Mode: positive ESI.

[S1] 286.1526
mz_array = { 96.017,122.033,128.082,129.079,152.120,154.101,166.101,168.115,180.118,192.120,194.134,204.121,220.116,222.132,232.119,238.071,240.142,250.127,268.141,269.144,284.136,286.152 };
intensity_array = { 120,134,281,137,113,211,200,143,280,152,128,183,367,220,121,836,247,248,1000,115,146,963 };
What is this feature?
Precursor loses H2O to 268.141, 3 H2O to 232.119. RT 2.1 min.

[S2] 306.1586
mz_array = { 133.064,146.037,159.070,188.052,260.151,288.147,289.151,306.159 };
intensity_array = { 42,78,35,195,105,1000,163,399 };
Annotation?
Precursor loses H2O to 288.147. Ranked ion formulas (unconfirmed): C12H25N3O4P+ (score 0.28, explains 53%). RT 2.4 min.

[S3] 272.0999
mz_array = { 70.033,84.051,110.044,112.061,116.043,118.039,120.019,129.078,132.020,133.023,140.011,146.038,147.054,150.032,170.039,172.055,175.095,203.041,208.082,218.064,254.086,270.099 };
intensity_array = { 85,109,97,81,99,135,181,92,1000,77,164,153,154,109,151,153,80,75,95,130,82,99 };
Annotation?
Unknown. RT 2.2 min.

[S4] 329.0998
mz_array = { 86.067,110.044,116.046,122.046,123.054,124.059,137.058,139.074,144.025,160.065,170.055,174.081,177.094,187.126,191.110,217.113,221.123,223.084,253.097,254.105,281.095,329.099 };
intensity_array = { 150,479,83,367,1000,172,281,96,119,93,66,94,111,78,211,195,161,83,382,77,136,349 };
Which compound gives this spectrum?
Precursor loses CH4S to 281.095. Low-mass fragments fit 170.055 C6H8N3O3+. RT 2.0 min.

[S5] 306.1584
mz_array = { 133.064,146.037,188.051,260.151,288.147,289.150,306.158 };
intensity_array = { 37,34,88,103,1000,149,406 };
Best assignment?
Precursor loses H2O to 288.147, CH2O2 to 260.151. Ranked ion formulas (unconfirmed): C12H25N3O4P+ (score 0.44, explains 59%). RT 2.4 min.

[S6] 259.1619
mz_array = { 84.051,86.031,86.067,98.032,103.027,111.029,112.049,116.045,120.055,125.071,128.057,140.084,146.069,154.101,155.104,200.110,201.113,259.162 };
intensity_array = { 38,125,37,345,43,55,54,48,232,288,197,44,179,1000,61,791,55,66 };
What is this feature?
Low-mass fragments fit 120.055 C6H6N3+. RT 2.2 min.

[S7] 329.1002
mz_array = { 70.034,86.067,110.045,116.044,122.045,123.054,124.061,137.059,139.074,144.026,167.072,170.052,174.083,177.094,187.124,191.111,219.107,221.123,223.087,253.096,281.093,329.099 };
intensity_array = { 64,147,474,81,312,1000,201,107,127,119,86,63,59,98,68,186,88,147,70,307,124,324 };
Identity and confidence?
No confident match or formula. RT 2.1 min.

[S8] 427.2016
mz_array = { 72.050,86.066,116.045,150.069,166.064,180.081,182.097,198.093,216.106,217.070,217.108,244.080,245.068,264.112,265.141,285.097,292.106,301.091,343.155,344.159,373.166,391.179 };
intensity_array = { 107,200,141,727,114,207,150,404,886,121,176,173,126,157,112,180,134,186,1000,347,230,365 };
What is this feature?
Precursor loses 2 H2O to 391.179. Ranked ion formulas (unconfirmed): C19H31N4O5S+ (score 0.10, explains 88%). RT 2.1 min.

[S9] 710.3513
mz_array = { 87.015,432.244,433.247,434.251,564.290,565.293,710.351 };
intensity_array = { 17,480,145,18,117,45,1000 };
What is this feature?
Precursor loses C6H10O4 to 564.290. Ranked ion formulas (unconfirmed): C39H52NO11+ (score 0.22, explains 87%). RT 2.0 min.

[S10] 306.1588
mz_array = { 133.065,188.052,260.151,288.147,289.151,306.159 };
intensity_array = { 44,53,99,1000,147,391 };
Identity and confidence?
Precursor loses H2O to 288.147. Ranked ion formulas (unconfirmed): C12H25N3O4P+ (score 0.24, explains 53%); C17H21N3NaO+ (score 0.08, explains 49%). RT 2.4 min.

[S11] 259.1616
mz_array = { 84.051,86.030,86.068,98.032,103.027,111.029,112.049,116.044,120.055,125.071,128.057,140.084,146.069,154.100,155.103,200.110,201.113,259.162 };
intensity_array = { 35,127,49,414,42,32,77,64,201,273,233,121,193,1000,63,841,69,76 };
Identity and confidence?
Low-mass fragments fit 120.055 C6H6N3+. RT 2.1 min.

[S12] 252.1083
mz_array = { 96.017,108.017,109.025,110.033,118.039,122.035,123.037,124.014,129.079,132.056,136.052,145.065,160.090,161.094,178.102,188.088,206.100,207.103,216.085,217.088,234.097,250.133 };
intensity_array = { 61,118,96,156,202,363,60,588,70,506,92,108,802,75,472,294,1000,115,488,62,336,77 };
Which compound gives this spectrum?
Precursor loses H2O to 234.097. Low-mass fragments fit 122.035 C5H4N3O+, 118.039 C6H4N3+. RT 2.4 min.

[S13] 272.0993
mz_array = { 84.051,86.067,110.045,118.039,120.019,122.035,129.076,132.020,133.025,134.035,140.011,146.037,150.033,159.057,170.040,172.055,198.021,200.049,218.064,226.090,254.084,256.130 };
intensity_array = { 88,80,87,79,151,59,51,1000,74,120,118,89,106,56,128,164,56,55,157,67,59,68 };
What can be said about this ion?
Low-mass fragments fit 118.039 C6H4N3+. Ranked ion formulas (unconfirmed): C9H14N5O5+ (score 0.50, explains 57%). RT 2.3 min.

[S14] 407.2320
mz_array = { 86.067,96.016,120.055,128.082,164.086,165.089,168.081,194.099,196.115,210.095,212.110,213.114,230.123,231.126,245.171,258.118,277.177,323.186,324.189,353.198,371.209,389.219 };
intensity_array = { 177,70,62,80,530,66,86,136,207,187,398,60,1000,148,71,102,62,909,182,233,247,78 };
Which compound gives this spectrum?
Precursor loses 2 H2O to 371.209. Low-mass fragments fit 120.055 C6H6N3+. RT 2.4 min.

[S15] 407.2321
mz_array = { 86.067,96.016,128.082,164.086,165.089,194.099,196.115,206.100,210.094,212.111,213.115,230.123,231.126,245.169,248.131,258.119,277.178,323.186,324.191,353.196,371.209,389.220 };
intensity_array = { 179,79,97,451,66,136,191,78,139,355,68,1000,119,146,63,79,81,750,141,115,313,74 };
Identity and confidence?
Precursor loses 2 H2O to 371.209. RT 2.0 min.

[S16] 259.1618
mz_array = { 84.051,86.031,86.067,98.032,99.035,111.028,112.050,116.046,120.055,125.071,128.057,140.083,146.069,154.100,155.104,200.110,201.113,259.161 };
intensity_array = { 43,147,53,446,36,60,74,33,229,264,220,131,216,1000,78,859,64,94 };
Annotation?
No confident match or formula. RT 2.1 min.

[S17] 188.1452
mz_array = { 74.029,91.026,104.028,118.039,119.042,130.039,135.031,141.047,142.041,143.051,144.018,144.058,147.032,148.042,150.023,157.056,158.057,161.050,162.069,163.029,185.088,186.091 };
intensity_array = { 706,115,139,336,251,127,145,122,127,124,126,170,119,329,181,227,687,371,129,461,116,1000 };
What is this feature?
No confident match or formula. RT 2.3 min.

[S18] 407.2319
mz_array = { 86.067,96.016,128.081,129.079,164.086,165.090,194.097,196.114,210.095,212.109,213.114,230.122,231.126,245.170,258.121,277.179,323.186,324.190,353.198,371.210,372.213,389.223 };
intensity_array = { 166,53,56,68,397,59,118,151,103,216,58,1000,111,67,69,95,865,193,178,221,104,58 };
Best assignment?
Precursor loses 2 H2O to 371.210, 3 H2O to 353.198. Low-mass fragments fit 128.081 C5H10N3O+. RT 2.0 min.

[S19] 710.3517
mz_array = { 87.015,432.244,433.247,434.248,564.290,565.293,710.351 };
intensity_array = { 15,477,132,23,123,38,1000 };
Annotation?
Precursor loses C6H10O4 to 564.290. Ranked ion formulas (unconfirmed): C37H53NNaO11+ (score 0.33, explains 95%). RT 2.0 min.

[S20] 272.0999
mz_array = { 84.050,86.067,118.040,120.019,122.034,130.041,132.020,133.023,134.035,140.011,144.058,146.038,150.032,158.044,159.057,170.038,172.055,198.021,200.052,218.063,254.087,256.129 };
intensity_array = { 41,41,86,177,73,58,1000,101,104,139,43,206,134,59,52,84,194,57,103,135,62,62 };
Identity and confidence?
Low-mass fragments fit 118.040 C6H4N3+. Ranked ion formulas (unconfirmed): C9H14N5O5+ (score 0.17, explains 52%). RT 2.3 min.

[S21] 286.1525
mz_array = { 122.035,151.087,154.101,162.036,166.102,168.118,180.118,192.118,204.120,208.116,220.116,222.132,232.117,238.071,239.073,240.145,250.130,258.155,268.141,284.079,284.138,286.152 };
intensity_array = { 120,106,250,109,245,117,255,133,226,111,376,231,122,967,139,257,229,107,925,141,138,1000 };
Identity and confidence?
Precursor loses H2O to 268.141, 2 H2O to 250.130. RT 2.2 min.

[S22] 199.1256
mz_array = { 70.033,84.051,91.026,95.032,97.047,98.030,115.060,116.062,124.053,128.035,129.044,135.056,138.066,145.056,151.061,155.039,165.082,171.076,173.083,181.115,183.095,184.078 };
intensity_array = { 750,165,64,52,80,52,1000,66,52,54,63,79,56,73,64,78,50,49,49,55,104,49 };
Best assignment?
Not annotated. RT 2.4 min.

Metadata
Sample origin: Cortinarius athabascus
Mass spectrometer: impact HD
Study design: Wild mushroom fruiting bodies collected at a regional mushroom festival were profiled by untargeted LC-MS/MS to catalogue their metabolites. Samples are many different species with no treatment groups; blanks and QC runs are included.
Material: mushroom fruiting body tissue
Setting: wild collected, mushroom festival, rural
Extract: methanol
Data set: Mount Pisgah Mushrooms 2019 Samples
